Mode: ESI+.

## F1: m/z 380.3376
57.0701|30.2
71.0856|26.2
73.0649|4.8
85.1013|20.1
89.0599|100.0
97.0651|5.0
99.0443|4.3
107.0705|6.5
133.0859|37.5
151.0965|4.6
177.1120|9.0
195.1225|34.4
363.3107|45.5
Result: Likely 3,6,9,12-Tetraoxatetracosan-1-ol, CCCCCCCCCCCCOCCOCCOCCOCCO or a close isomer (C20H42O5, [M+NH4]+). Likely class: Organooxygen compounds. It comes off at 10.3 min.
Structure candidates for C20H42O5 [M+NH4]+, most likely first: 3,6,9,12-Tetraoxatetracosan-1-ol, CCCCCCCCCCCCOCCOCCOCCOCCO 80%; 2-[2-[2-[2-(3-methylundecoxy)ethoxy]ethoxy]ethoxy]ethanol, CCCCCCCCC(C)CCOCCOCCOCCOCCO 6%; other 14%
Fragment ions: 57.0701 C4H9+; 71.0856 C5H11+; 73.0649 C4H9O+; 85.1013 C6H13+; 97.0651 C6H9O+; 99.0443 C5H7O2+; 107.0705 C4H11O3+; 151.0965 C6H15O4+; 195.1225 C8H19O5+; 363.3107 C20H43O5+

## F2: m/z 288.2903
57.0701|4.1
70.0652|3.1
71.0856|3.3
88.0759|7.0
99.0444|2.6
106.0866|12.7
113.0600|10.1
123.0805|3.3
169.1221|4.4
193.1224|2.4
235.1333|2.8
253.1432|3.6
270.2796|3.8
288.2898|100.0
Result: Ion formula C17H38NO2+; adduct and structure open. A better scan would help confirm this. It comes off at 10.5 min.
Fragment ions: 57.0701 C4H9+; 71.0856 C5H11+; 270.2796 C17H36NO+; 288.2898 C17H38NO2+ (precursor)

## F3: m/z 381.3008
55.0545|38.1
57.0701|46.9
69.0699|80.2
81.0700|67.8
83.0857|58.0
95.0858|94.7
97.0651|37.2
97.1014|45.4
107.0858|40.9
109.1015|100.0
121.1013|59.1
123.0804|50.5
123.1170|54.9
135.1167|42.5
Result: Tentative composition C23H41O4+. It comes off at 10.0 min.
Fragment ions: 55.0545 C4H7+; 57.0701 C4H9+; 69.0699 C5H9+; 81.0700 C6H9+; 83.0857 C6H11+; 95.0858 C7H11+; 97.0651 C6H9O+; 97.1014 C7H13+; 107.0858 C8H11+; 109.1015 C8H13+; 123.1170 C9H15+; 135.1167 C10H15+

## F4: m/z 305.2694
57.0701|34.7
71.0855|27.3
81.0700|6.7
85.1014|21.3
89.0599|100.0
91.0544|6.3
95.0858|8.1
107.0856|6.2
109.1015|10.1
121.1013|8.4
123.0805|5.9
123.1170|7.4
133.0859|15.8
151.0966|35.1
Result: [M+H]+ of C17H36O4; a weak lead is 2-[2-(2-undecoxyethoxy)ethoxy]ethanol, CCCCCCCCCCCOCCOCCOCCO or something close to it. It comes off at 9.9 min.
Structure candidates for C17H36O4 [M+H]+, most likely first: 2-[2-(2-undecoxyethoxy)ethoxy]ethanol, CCCCCCCCCCCOCCOCCOCCO 61%; other 39%
Fragment ions: 57.0701 C4H9+; 71.0855 C5H11+; 81.0700 C6H9+; 85.1014 C6H13+; 91.0544 C7H7+; 95.0858 C7H11+; 107.0856 C8H11+; 109.1015 C8H13+; 123.1170 C9H15+; 151.0966 C6H15O4+

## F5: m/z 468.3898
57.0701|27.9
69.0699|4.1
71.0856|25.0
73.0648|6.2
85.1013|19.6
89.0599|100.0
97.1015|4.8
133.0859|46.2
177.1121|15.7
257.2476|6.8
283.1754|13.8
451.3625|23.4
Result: [M+NH4]+ of C24H50O7; a weak lead is Hexaethylene glycol monododecyl ether, CCCCCCCCCCCCOCCOCCOCCOCCOCCOCCO or something close to it. It comes off at 10.2 min.
Structure candidates for C24H50O7 [M+NH4]+, most likely first: Hexaethylene glycol monododecyl ether, CCCCCCCCCCCCOCCOCCOCCOCCOCCOCCO 56%; other 44%
Fragment ions: 57.0701 C4H9+; 69.0699 C5H9+; 71.0856 C5H11+; 73.0648 C4H9O+; 85.1013 C6H13+; 97.1015 C7H13+; 257.2476 C16H33O2+; 283.1754 C12H27O7+; 451.3625 C24H51O7+

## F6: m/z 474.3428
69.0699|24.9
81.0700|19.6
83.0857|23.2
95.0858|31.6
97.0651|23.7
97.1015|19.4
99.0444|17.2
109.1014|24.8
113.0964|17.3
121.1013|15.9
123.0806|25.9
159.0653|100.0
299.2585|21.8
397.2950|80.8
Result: Candidate ion formulas, none certain: C25H48NO7+ (100% of fragment height). Under C25H48NO7+: fragments: 397.2950 C23H41O5+, 299.2585 C18H35O3+, 159.0653 C7H11O4+, 113.0964 C7H13O+, 109.1014 C8H13+, 99.0444 C5H7O2+, 97.1015 C7H13+, 97.0651 C6H9O+, 95.0858 C7H11+, 83.0857 C6H11+, 81.0700 C6H9+, 69.0699 C5H9+. It comes off at 10.6 min.

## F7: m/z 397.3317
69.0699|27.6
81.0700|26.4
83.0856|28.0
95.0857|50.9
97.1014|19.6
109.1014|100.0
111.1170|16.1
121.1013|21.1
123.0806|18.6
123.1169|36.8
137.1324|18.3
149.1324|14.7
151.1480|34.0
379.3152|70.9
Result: C24H45O4+; most likely C24H44O4 as [M+H]+. No structure assigned. It comes off at 10.3 min.
Fragment ions: 69.0699 C5H9+; 81.0700 C6H9+; 83.0856 C6H11+; 95.0857 C7H11+; 97.1014 C7H13+; 109.1014 C8H13+; 111.1170 C8H15+; 123.1169 C9H15+; 137.1324 C10H17+; 149.1324 C11H17+; 151.1480 C11H19+

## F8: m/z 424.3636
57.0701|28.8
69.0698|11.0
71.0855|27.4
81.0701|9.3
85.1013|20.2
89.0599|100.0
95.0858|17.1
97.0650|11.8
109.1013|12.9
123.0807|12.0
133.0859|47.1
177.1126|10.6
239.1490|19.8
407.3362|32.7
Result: [M+NH4]+ of C22H46O6; a weak lead is Laureth-5, CCCCCCCCCCCCOCCOCCOCCOCCOCCO or something close to it. Likely class: Organooxygen compounds. It comes off at 10.3 min.
Structure candidates for C22H46O6 [M+NH4]+, most likely first: Laureth-5, CCCCCCCCCCCCOCCOCCOCCOCCOCCO 65%; CCCCCC(C)CCCCCOCCOCCOCCOCCOCCO 7%; CCCCCCCCC(C)CCOCCOCCOCCOCCOCCO 6%; CCCCCCC(C)CCCCOCCOCCOCCOCCOCCO 3%; other 19%
Fragment ions: 57.0701 C4H9+; 69.0698 C5H9+; 71.0855 C5H11+; 81.0701 C6H9+; 85.1013 C6H13+; 95.0858 C7H11+; 97.0650 C6H9O+; 109.1013 C8H13+; 239.1490 C10H23O6+; 407.3362 C22H47O6+

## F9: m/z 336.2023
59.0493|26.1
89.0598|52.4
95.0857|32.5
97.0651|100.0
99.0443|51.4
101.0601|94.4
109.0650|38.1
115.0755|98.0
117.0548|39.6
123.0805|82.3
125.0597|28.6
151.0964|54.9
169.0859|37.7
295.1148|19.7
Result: C15H30NO7+; most likely C15H26O7 as [M+NH4]+. No structure assigned. It comes off at 10.2 min.
Fragment ions: 59.0493 C3H7O+; 89.0598 C4H9O2+; 95.0857 C7H11+; 97.0651 C6H9O+; 99.0443 C5H7O2+; 101.0601 C5H9O2+; 109.0650 C7H9O+; 115.0755 C6H11O2+; 117.0548 C5H9O3+; 125.0597 C7H9O2+; 151.0964 C6H15O4+; 169.0859 C9H13O3+

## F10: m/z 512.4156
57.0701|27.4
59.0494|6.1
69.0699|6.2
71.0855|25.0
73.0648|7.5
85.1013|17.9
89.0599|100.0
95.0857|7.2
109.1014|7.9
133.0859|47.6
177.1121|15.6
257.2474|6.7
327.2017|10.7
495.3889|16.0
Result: [M+NH4]+ of C26H54O8; a weak lead is Dodecylheptaglycol, CCCCCCCCCCCCOCCOCCOCCOCCOCCOCCOCCO or something close to it. Likely class: Organooxygen compounds. It comes off at 10.2 min.
Structure candidates for C26H54O8 [M+NH4]+, most likely first: Dodecylheptaglycol, CCCCCCCCCCCCOCCOCCOCCOCCOCCOCCOCCO 51%; other 49%
Fragment ions: 57.0701 C4H9+; 59.0494 C3H7O+; 69.0699 C5H9+; 71.0855 C5H11+; 73.0648 C4H9O+; 85.1013 C6H13+; 89.0599 C4H9O2+; 95.0857 C7H11+; 109.1014 C8H13+; 133.0859 C6H13O3+; 177.1121 C8H17O4+; 257.2474 C16H33O2+; 327.2017 C14H31O8+; 495.3889 C26H55O8+

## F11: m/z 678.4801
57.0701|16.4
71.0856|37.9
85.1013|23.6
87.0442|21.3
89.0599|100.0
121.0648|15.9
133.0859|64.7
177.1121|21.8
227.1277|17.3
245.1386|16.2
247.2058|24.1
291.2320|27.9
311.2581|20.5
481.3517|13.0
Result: [M+NH4]+ of C35H64O11; a weak lead is CCCCCCCCCc1ccc(OCCOCCOCCOCCOCCOCCOCCOCCOCCOCCO)cc1 or something close to it. It comes off at 9.8 min.
Structure candidates for C35H64O11 [M+NH4]+, most likely first: CCCCCCCCCc1ccc(OCCOCCOCCOCCOCCOCCOCCOCCOCCOCCO)cc1 17%; CCCCCCC(C)(C)c1ccc(OCCOCCOCCOCCOCCOCCOCCOCCOCCOCCO)cc1 14%; CC(C)CC(C)CC(C)c1ccc(OCCOCCOCCOCCOCCOCCOCCOCCOCCOCCO)cc1 6%; other 63%
Fragment ions: 57.0701 C4H9+; 71.0856 C5H11+; 85.1013 C6H13+; 87.0442 C4H7O2+; 89.0599 C4H9O2+; 121.0648 C8H9O+; 133.0859 C6H13O3+; 177.1121 C8H17O4+; 227.1277 C12H19O4+; 245.1386 C12H21O5+; 247.2058 C17H27O+; 291.2320 C19H31O2+; 311.2581 C19H35O3+

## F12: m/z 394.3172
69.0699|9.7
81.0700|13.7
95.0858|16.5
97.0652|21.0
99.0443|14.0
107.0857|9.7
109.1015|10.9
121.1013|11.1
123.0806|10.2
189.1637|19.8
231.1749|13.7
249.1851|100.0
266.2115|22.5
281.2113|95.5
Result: By mass alone: 109.1015 C8H13+, 107.0857 C8H11+, 99.0443 C5H7O2+, 97.0652 C6H9O+, 95.0858 C7H11+, 81.0700 C6H9+, 69.0699 C5H9+. Candidate ion formulas, none certain: C20H44NO6+ (77% of fragment height). It comes off at 10.0 min.

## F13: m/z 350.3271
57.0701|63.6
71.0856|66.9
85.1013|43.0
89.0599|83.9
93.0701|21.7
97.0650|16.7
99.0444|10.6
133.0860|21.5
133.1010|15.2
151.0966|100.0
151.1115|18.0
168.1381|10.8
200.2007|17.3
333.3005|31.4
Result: [M+NH4]+ of C19H40O4; a weak lead is 2-[2-(2-tridecoxyethoxy)ethoxy]ethanol, CCCCCCCCCCCCCOCCOCCOCCO or something close to it. It comes off at 10.3 min.
Structure candidates for C19H40O4 [M+NH4]+, most likely first: 2-[2-(2-tridecoxyethoxy)ethoxy]ethanol, CCCCCCCCCCCCCOCCOCCOCCO 54%; 2-[2-[2-(11-methyldodecoxy)ethoxy]ethoxy]ethanol, CC(C)CCCCCCCCCCOCCOCCOCCO 7%; other 39%
Fragment ions: 57.0701 C4H9+; 71.0856 C5H11+; 85.1013 C6H13+; 93.0701 C7H9+; 97.0650 C6H9O+; 99.0444 C5H7O2+; 133.1010 C10H13+; 151.0966 C6H15O4+; 151.1115 C10H15O+; 168.1381 C10H18NO+; 333.3005 C19H41O4+

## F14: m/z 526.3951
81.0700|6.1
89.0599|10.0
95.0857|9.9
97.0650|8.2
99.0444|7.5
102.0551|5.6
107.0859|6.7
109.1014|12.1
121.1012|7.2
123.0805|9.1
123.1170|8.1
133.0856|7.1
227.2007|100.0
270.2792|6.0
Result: Tentative composition C26H56NO9+. It comes off at 9.8 min.
Structure candidates for C26H52O9 [M+NH4]+, most likely first: CCCCCCCCCCCC(=O)OCCOCCOCCOCCOCCOCCOCCO 31%; other 69%
Fragment ions: 81.0700 C6H9+; 89.0599 C4H9O2+; 95.0857 C7H11+; 97.0650 C6H9O+; 99.0444 C5H7O2+; 107.0859 C8H11+; 109.1014 C8H13+; 123.1170 C9H15+; 133.0856 C6H13O3+; 227.2007 C14H27O2+; 270.2792 C17H36NO+

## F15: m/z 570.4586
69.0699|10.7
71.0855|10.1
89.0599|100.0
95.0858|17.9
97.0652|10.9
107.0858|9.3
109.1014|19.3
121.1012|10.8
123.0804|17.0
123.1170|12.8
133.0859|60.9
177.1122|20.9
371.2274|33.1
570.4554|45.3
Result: Tentative composition C29H64NO9+. It comes off at 10.4 min.
Fragment ions: 69.0699 C5H9+; 71.0855 C5H11+; 89.0599 C4H9O2+; 95.0858 C7H11+; 97.0652 C6H9O+; 107.0858 C8H11+; 109.1014 C8H13+; 123.1170 C9H15+; 133.0859 C6H13O3+; 177.1122 C8H17O4+; 371.2274 C16H35O9+; 570.4554 C29H64NO9+ (precursor)

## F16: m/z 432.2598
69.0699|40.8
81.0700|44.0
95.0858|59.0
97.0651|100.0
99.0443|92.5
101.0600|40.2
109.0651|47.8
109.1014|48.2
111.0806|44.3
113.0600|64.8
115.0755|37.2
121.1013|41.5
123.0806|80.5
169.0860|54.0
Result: C21H38NO8+; most likely C21H34O8 as [M+NH4]+. No structure assigned. It comes off at 10.6 min.
Fragment ions: 69.0699 C5H9+; 81.0700 C6H9+; 95.0858 C7H11+; 97.0651 C6H9O+; 99.0443 C5H7O2+; 101.0600 C5H9O2+; 109.0651 C7H9O+; 109.1014 C8H13+; 111.0806 C7H11O+; 113.0600 C6H9O2+; 115.0755 C6H11O2+; 169.0860 C9H13O3+

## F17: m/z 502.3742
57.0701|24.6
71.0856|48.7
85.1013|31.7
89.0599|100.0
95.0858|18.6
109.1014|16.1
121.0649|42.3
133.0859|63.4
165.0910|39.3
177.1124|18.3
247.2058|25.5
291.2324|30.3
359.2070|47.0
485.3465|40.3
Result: [M+NH4]+ of C27H48O7; a weak lead is CCCCCCCCCc1ccc(OCCOCCOCCOCCOCCOCCO)cc1 or something close to it. Likely class: Benzene and substituted derivatives. It comes off at 9.9 min.
Structure candidates for C27H48O7 [M+NH4]+, most likely first: CCCCCCC(C)(C)c1ccc(OCCOCCOCCOCCOCCOCCO)cc1 21%; CCCCCCCCCc1ccc(OCCOCCOCCOCCOCCOCCO)cc1 14%; other 65%
Fragment ions: 57.0701 C4H9+; 71.0856 C5H11+; 85.1013 C6H13+; 95.0858 C7H11+; 109.1014 C8H13+; 121.0649 C8H9O+; 165.0910 C10H13O2+; 247.2058 C17H27O+; 359.2070 C18H31O7+; 485.3465 C27H49O7+

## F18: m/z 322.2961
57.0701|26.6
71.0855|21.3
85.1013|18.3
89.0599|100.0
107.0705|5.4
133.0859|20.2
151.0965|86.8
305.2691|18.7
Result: Likely 2-[2-(2-undecoxyethoxy)ethoxy]ethanol, CCCCCCCCCCCOCCOCCOCCO or a close isomer (C17H36O4, [M+NH4]+). It comes off at 9.9 min.
Structure candidates for C17H36O4 [M+NH4]+, most likely first: 2-[2-(2-undecoxyethoxy)ethoxy]ethanol, CCCCCCCCCCCOCCOCCOCCO 72%; other 28%
Fragment ions: 57.0701 C4H9+; 71.0855 C5H11+; 85.1013 C6H13+; 107.0705 C4H11O3+; 151.0965 C6H15O4+; 305.2691 C17H37O4+

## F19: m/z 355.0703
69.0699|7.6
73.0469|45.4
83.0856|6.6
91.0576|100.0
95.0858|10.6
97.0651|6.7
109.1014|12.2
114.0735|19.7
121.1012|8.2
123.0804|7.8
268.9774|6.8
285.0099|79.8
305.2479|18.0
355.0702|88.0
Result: Likely siloxane background ion. It comes off at 10.4 min.

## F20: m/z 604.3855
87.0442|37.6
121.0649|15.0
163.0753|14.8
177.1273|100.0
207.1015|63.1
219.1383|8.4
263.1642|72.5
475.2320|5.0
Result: [M+NH4]+ of C34H50O8, probably Cc1cc(CCC(=O)OCCOCCOCCOC(=O)CCc2cc(C)c(O)c(C(C)(C)C)c2)cc(C(C)(C)C)c1O. Likely class: Benzene and substituted derivatives. It comes off at 9.9 min.
Structure candidates for C34H50O8 [M+NH4]+, most likely first: Cc1cc(CCC(=O)OCCOCCOCCOC(=O)CCc2cc(C)c(O)c(C(C)(C)C)c2)cc(C(C)(C)C)c1O 85%; other 15%
Fragment ions: 87.0442 C4H7O2+; 121.0649 C8H9O+; 163.0753 C10H11O2+; 177.1273 C12H17O+ (piece *Cc1cc(C)c(O)c(C(C)(C)C)c1); 207.1015 C12H15O3+; 219.1383 C14H19O2+ (piece *C(=O)CCc1cc(C)c(O)c(C(C)(C)C)c1); 263.1642 C16H23O3+ (piece *CCOC(=O)CCc1cc(C)c(O)c(C(C)(C)C)c1); 475.2320 C26H35O8+

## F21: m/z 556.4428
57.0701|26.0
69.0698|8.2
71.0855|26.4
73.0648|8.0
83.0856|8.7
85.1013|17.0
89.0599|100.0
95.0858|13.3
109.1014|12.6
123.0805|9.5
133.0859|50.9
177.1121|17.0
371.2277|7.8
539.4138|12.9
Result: [M+NH4]+ of C28H58O9; a weak lead is Octaethylene glycol monododecyl ether, CCCCCCCCCCCCOCCOCCOCCOCCOCCOCCOCCOCCO or something close to it. Likely class: Organooxygen compounds. It comes off at 10.2 min.
Structure candidates for C28H58O9 [M+NH4]+, most likely first: Octaethylene glycol monododecyl ether, CCCCCCCCCCCCOCCOCCOCCOCCOCCOCCOCCOCCO 43%; other 57%
Fragment ions: 57.0701 C4H9+; 69.0698 C5H9+; 71.0855 C5H11+; 73.0648 C4H9O+; 83.0856 C6H11+; 85.1013 C6H13+; 89.0599 C4H9O2+; 95.0858 C7H11+; 109.1014 C8H13+; 133.0859 C6H13O3+; 177.1121 C8H17O4+; 371.2277 C16H35O9+; 539.4138 C28H59O9+

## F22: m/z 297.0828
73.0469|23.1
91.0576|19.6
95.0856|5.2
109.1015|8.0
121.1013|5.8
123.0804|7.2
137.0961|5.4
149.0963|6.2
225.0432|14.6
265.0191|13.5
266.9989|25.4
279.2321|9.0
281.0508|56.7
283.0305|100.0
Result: Probably not a sample metabolite as such: iron adduct ion, FeC10H25O4S+. It comes off at 10.4 min.

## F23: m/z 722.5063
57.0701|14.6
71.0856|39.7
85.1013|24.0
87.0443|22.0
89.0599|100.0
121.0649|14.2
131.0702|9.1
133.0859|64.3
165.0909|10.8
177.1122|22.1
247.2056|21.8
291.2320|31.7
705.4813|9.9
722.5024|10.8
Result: [M+NH4]+ of C37H68O12; a weak lead is CCCCCCCCCc1ccc(OCCOCCOCCOCCOCCOCCOCCOCCOCCOCCOCCO)cc1 or something close to it. Likely class: Phenol ethers. It comes off at 9.8 min.
Structure candidates for C37H68O12 [M+NH4]+, most likely first: CCCCCCCCCc1ccc(OCCOCCOCCOCCOCCOCCOCCOCCOCCOCCOCCO)cc1 37%; CCCCCCC(C)(C)c1ccc(OCCOCCOCCOCCOCCOCCOCCOCCOCCOCCOCCO)cc1 11%; CCC(C)CCC(CC)c1ccc(OCCOCCOCCOCCOCCOCCOCCOCCOCCOCCOCCO)cc1 6%; other 46%
Fragment ions: 57.0701 C4H9+; 71.0856 C5H11+; 85.1013 C6H13+; 87.0443 C4H7O2+; 89.0599 C4H9O2+; 121.0649 C8H9O+; 131.0702 C6H11O3+; 133.0859 C6H13O3+; 165.0909 C10H13O2+; 177.1122 C8H17O4+; 247.2056 C17H27O+; 291.2320 C19H31O2+; 705.4813 C37H69O12+; 722.5024 C37H72NO12+ (precursor)

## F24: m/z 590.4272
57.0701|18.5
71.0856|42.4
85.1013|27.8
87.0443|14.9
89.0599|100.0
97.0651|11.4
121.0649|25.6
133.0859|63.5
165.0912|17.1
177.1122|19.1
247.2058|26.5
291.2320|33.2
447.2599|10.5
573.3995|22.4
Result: [M+NH4]+ of C31H56O9; a weak lead is CCCCCCCCCc1ccc(OCCOCCOCCOCCOCCOCCOCCOCCO)cc1 or something close to it. Likely class: Phenol ethers. It comes off at 9.8 min.
Structure candidates for C31H56O9 [M+NH4]+, most likely first: CCCCCCCCCc1ccc(OCCOCCOCCOCCOCCOCCOCCOCCO)cc1 30%; CCCCCCC(C)(C)c1ccc(OCCOCCOCCOCCOCCOCCOCCOCCO)cc1 20%; other 50%
Fragment ions: 57.0701 C4H9+; 71.0856 C5H11+; 85.1013 C6H13+; 87.0443 C4H7O2+; 97.0651 C6H9O+; 121.0649 C8H9O+; 165.0912 C10H13O2+; 247.2058 C17H27O+; 291.2320 C19H31O2+; 447.2599 C22H39O9+; 573.3995 C31H57O9+

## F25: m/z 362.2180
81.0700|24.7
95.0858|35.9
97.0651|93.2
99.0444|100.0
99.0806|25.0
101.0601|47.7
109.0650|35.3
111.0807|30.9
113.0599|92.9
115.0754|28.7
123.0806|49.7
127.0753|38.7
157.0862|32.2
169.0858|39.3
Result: C17H32NO7+; most likely C17H28O7 as [M+NH4]+. No structure assigned. It comes off at 10.1 min.
Fragment ions: 81.0700 C6H9+; 95.0858 C7H11+; 97.0651 C6H9O+; 99.0444 C5H7O2+; 99.0806 C6H11O+; 101.0601 C5H9O2+; 109.0650 C7H9O+; 111.0807 C7H11O+; 113.0599 C6H9O2+; 115.0754 C6H11O2+; 127.0753 C7H11O2+; 157.0862 C8H13O3+; 169.0858 C9H13O3+

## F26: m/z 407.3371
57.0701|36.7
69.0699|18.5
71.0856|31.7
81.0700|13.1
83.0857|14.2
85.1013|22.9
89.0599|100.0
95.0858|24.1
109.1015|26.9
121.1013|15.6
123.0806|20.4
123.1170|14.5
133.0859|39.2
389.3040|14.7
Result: Likely Laureth-5, CCCCCCCCCCCCOCCOCCOCCOCCOCCO or a close isomer (C22H46O6, [M+H]+). Likely class: Organooxygen compounds. It comes off at 10.2 min.
Structure candidates for C22H46O6 [M+H]+, most likely first: Laureth-5, CCCCCCCCCCCCOCCOCCOCCOCCOCCO 76%; other 24%
Fragment ions: 57.0701 C4H9+; 69.0699 C5H9+; 71.0856 C5H11+; 81.0700 C6H9+; 83.0857 C6H11+; 85.1013 C6H13+; 95.0858 C7H11+; 109.1015 C8H13+; 123.1170 C9H15+

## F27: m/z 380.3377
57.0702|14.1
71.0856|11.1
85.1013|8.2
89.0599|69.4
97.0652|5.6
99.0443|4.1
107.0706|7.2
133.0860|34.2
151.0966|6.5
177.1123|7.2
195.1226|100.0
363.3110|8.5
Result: Likely 3,6,9,12-Tetraoxatetracosan-1-ol, CCCCCCCCCCCCOCCOCCOCCOCCO or a close isomer (C20H42O5, [M+NH4]+). Likely class: Organooxygen compounds. It comes off at 9.9 min.
Structure candidates for C20H42O5 [M+NH4]+, most likely first: 3,6,9,12-Tetraoxatetracosan-1-ol, CCCCCCCCCCCCOCCOCCOCCOCCO 75%; 2-[2-[2-[2-(3-methylundecoxy)ethoxy]ethoxy]ethoxy]ethanol, CCCCCCCCC(C)CCOCCOCCOCCOCCO 3%; other 22%
Fragment ions: 57.0702 C4H9+; 71.0856 C5H11+; 85.1013 C6H13+; 97.0652 C6H9O+; 99.0443 C5H7O2+; 107.0706 C4H11O3+; 151.0966 C6H15O4+; 195.1226 C8H19O5+; 363.3110 C20H43O5+

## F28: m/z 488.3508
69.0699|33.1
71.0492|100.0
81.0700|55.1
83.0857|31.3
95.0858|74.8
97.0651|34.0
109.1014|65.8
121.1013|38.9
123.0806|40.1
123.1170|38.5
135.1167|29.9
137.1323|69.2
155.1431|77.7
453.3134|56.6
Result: Losses from the precursor: H2O + NH3 to 453.3134. By mass alone: 155.1431 C10H19O+, 137.1323 C10H17+, 135.1167 C10H15+, 123.1170 C9H15+, 109.1014 C8H13+, 97.0651 C6H9O+, 95.0858 C7H11+, 83.0857 C6H11+, 81.0700 C6H9+, 71.0492 C4H7O+, 69.0699 C5H9+. Candidate ion formulas, none certain: C27H51ClNO4+ (100% of fragment height); C28H46N3O4+ (96% of fragment height). It comes off at 10.1 min.

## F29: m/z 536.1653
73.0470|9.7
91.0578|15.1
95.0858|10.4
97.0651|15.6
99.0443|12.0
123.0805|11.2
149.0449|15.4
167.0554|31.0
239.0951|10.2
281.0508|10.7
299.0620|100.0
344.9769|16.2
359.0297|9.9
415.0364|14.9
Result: By mass alone: 149.0449 C5H9O5+, 99.0443 C5H7O2+, 97.0651 C6H9O+, 95.0858 C7H11+. It comes off at 10.4 min.

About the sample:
Source given for the study: environmental samples
Mass spectrometer: Q Exactive
Preparation in this study: Seawater (200 L) filtered, acidified, solid phase extracted (PPL), eluted; analysed by LC-MS/MS in positive mode, data-dependent acquisition, Q Exactive.
Setting: pier surface seawater
Extract: solid phase extraction (PPL)
Method: positive mode, MS2 DDA, Q Exactive
Material: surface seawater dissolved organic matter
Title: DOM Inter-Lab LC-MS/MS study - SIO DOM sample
Tags: DOM, LC-MS/MS, Inter-Lab comparison
Accession: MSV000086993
